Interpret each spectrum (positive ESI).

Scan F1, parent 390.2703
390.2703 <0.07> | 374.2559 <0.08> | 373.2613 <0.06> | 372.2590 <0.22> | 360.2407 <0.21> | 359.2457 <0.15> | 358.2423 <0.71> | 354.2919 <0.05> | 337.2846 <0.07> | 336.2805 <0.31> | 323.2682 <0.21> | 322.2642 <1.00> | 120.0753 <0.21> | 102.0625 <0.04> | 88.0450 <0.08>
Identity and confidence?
Losses from the precursor: H2O to 372.2590, CH4O to 358.2423. RT = 3.7 min

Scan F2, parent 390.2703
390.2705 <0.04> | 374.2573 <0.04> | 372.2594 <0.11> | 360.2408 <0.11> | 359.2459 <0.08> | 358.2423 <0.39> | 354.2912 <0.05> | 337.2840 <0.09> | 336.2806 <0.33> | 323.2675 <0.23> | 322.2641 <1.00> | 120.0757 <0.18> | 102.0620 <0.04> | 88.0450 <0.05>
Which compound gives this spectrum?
Losses from the precursor: H2O to 372.2594, CH4O to 358.2423. RT = 3.7 min

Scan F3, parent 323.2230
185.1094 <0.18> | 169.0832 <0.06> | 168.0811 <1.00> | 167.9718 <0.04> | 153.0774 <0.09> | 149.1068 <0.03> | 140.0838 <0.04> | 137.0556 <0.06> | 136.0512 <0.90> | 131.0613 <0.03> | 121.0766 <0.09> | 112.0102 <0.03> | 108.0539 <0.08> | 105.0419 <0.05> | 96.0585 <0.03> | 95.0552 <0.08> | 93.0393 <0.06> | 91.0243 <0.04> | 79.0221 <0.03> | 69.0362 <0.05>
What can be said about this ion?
Low-mass fragments fit 121.0766 C7H9N2+. RT = 3.5 min

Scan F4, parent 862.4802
862.4803 <1.00> = C45H69N5NaO8S+ precursor | 710.3459 <0.01> | 709.3456 <0.03> | 708.3419 <0.07> | 595.2809 <0.01> | 594.2797 <0.02> | 593.2779 <0.06> | 537.2526 <0.01> | 484.1880 <0.01> = C23H31N3NaO5S+ | 466.1758 <0.01> | 444.1873 <0.01> | 412.1630 <0.01> | 359.1355 <0.01> | 224.1481 <0.01> = C8H19N5NaO+ | 156.0801 <0.01> = C11H10N+
What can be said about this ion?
Best ion formula, uncertain: C45H69N5NaO8S+. A better scan would help confirm this. RT = 3.6 min

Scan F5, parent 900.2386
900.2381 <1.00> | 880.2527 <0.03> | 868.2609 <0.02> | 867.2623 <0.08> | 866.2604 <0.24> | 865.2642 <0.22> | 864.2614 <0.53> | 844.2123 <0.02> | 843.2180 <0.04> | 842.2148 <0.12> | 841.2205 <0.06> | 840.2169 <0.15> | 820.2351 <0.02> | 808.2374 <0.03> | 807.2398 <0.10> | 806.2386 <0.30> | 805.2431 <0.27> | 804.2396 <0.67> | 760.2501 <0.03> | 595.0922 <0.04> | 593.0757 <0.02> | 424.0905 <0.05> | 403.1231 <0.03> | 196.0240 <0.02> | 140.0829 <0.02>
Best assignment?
Losses from the precursor: HCl to 864.2614, C2H4O2 to 840.2169. RT = 2.9 min

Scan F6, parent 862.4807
862.4801 <1.00> = C45H69N5NaO8S+ precursor | 860.3422 <0.01> | 710.3458 <0.01> | 709.3465 <0.02> | 708.3420 <0.07> | 595.2799 <0.01> | 594.2794 <0.02> | 593.2766 <0.06> = C30H42N4NaO5S+ | 571.2960 <0.01> | 484.1885 <0.01> | 466.1743 <0.01> | 444.1918 <0.01> | 412.1600 <0.01> | 359.1336 <0.01>
What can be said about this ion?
Best ion formula, uncertain: C45H69N5NaO8S+. A better scan would help confirm this. RT = 3.6 min

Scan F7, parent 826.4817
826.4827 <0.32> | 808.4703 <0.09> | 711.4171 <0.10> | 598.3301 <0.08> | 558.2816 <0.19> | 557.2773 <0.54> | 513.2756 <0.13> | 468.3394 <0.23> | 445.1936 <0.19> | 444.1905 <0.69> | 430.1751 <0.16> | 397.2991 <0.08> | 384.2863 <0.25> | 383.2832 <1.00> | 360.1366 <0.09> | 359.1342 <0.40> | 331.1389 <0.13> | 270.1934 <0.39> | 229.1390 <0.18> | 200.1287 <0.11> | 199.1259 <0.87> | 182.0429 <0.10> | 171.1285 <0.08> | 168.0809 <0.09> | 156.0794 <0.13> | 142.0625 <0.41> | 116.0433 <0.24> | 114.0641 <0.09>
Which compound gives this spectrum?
No annotation. RT = 3.0 min

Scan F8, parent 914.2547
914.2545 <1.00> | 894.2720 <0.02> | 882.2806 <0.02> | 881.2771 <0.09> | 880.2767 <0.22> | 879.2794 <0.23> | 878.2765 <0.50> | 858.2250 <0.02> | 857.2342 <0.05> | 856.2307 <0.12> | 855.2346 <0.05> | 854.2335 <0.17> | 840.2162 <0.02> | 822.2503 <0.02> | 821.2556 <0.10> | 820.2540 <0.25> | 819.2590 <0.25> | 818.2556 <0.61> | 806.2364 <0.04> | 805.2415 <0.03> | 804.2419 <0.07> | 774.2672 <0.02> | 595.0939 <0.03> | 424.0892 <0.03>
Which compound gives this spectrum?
Losses from the precursor: HCl to 878.2765, C2H4O2 to 854.2335. RT = 3.2 min

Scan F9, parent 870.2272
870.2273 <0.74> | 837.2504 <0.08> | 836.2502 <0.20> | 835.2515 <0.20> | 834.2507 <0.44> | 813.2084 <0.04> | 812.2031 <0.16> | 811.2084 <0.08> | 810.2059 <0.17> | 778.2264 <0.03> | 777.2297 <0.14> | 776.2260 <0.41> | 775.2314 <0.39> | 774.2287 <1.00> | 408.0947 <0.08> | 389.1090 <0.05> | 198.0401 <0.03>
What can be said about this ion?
Losses from the precursor: HCl to 834.2507, C2H4O2 to 810.2059. RT = 3.8 min

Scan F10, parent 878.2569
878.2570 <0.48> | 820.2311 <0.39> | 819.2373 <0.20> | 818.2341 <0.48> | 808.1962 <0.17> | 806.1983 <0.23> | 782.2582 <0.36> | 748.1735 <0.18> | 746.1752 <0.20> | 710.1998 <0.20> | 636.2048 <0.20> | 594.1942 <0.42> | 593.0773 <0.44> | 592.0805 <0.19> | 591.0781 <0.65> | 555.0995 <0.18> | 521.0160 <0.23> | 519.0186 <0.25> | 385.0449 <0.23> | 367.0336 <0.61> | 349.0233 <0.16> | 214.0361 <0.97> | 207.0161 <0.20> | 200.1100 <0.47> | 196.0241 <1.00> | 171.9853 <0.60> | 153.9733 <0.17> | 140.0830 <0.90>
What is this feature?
Losses from the precursor: C2H4O2 to 818.2341. RT = 2.8 min

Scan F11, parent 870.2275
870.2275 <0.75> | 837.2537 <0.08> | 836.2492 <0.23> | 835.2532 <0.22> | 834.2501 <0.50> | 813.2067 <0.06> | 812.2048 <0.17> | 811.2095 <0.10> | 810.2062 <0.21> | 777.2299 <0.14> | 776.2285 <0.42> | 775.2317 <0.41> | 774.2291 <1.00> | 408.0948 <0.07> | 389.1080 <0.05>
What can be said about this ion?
Losses from the precursor: HCl to 834.2501, C2H4O2 to 810.2062. RT = 3.7 min

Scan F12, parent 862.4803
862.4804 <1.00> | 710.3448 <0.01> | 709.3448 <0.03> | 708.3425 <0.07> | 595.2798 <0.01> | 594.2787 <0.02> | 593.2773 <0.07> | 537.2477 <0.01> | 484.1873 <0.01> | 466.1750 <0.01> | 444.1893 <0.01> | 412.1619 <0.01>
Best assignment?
Best ion formula, uncertain: C45H69N5NaO8S+. A better scan would help confirm this. RT = 3.6 min

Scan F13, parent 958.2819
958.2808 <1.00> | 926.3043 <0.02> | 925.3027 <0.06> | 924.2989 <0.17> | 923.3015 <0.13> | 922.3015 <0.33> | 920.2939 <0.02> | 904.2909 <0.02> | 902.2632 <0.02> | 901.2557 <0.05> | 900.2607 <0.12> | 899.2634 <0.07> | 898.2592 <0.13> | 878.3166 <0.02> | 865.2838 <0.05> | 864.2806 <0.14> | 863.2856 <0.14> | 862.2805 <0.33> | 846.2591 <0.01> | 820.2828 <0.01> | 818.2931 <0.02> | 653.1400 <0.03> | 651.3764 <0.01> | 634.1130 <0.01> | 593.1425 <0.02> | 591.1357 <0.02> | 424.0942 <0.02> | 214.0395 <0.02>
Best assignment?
Losses from the precursor: HCl to 922.3015, C2H4O2 to 898.2592. RT = 3.0 min

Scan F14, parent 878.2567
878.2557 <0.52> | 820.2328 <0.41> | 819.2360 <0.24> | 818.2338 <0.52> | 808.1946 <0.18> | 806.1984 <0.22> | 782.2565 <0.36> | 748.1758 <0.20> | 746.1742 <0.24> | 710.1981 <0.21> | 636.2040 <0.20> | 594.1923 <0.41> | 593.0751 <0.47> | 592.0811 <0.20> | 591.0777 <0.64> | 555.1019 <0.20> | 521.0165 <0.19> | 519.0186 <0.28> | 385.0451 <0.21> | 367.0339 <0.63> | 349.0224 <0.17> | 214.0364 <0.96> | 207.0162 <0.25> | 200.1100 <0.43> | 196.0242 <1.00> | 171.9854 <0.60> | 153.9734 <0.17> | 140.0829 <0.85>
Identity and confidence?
Losses from the precursor: C2H4O2 to 818.2338. RT = 2.9 min

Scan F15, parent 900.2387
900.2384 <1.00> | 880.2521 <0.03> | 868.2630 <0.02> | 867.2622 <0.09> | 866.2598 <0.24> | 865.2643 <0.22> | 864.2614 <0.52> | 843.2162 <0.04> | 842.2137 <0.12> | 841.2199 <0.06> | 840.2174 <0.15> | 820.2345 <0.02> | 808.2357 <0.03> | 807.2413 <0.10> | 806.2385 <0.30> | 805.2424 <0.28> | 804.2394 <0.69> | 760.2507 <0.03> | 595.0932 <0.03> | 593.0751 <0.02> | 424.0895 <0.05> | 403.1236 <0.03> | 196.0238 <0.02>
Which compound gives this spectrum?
Losses from the precursor: HCl to 864.2614, C2H4O2 to 840.2174. RT = 2.9 min

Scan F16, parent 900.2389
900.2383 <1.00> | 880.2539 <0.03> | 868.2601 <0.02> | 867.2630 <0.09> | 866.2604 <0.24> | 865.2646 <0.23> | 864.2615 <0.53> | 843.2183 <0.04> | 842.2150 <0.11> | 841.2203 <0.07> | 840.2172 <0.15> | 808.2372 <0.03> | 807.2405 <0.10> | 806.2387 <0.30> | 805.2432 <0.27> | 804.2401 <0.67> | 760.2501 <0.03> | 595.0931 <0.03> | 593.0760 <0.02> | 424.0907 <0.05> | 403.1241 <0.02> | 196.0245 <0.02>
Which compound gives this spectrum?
Losses from the precursor: HCl to 864.2615, C2H4O2 to 840.2172. RT = 2.9 min

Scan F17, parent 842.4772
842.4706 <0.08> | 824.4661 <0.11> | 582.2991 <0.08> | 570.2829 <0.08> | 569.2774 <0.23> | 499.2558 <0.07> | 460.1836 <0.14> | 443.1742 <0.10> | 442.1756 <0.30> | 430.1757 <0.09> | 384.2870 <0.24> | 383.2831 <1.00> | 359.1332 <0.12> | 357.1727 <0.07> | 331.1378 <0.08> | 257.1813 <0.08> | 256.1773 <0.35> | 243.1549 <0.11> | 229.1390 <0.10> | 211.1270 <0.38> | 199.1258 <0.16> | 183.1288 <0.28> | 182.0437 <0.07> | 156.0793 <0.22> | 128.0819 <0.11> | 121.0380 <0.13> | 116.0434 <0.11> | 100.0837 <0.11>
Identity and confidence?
Losses from the precursor: H2O to 824.4661. Low-mass fragments fit 128.0819 C5H10N3O+. RT = 2.8 min

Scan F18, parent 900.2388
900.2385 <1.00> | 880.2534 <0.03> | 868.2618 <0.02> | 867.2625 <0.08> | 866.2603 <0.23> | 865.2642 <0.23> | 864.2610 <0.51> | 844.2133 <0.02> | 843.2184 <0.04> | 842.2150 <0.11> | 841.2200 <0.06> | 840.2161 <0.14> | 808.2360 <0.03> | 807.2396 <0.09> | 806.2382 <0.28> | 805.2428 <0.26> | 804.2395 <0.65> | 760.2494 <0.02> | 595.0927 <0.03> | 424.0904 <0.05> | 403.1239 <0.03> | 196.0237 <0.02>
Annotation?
Losses from the precursor: HCl to 864.2610, C2H4O2 to 840.2161. RT = 2.9 min

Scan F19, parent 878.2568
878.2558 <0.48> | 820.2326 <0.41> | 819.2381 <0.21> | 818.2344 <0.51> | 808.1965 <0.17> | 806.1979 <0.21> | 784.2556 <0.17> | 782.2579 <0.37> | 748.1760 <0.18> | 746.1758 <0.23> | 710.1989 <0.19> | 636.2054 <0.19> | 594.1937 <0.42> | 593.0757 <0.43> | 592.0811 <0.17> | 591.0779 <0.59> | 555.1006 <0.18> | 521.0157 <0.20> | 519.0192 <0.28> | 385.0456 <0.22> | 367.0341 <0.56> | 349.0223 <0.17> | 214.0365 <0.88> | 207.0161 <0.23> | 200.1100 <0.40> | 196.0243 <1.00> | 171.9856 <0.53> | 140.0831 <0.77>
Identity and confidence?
Losses from the precursor: C2H4O2 to 818.2344. RT = 2.9 min

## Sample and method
Organism or sample type: Moorena bouillonii
Instrument: impact HD
Material: cyanobacterial biomass
Shrimp association: shrimp
Latitude and longitude as deposited: 13.44 N, 144.63 E
Setting: Guam
Extract: dichloromethane-methanol (2:1)
Study: Moorena bouillonii extracts
Keywords: Cyanobacterium, Moorena bouillonii
